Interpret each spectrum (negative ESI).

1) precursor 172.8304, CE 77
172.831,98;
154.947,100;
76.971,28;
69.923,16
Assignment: Reads as inorganic or metal-containing ion. (p = 0.80). Retention time: 4.8 min.

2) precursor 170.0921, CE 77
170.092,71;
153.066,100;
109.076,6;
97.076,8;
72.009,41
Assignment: Mass differences fit NH3 to 153.066. No confident formula. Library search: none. Retention time: 4.8 min.

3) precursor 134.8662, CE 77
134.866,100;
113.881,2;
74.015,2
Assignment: Reads as inorganic or metal-containing ion. This scan alone may not settle the call. (p = 0.78). Retention time: 4.7 min.

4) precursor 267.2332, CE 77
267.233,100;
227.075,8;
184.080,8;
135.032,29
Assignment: Best ion formula, uncertain: C17H31O2-. Retention time: 4.8 min.

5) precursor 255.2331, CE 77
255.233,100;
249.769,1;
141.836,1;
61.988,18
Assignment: The ion is C16H31O2-. Retention time: 4.8 min.

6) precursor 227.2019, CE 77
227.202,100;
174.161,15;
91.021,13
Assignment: The ion is C14H27O2-. This scan alone may not settle the call. Retention time: 4.8 min.

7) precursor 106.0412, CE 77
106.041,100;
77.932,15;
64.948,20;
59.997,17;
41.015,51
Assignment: The ion is C5H4N3-. Retention time: 4.8 min.

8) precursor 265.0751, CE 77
259.051,9;
168.807,10;
146.090,9;
96.961,16 [HO4S- loss of C10H16O2];
96.125,9;
59.014,100 [C2H3O2-]
Assignment: Best ion formula, uncertain: C10H17O6S-. (p = 0.68). Retention time: 4.8 min.

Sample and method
Sample origin: Escherichia coli
Mass spectrometer: Thermo Orbitrap Exploris 240
Time: 2 h
Treatment: untreated growth control
Material: bacterial cell pellet
Strain: clinical isolate
Data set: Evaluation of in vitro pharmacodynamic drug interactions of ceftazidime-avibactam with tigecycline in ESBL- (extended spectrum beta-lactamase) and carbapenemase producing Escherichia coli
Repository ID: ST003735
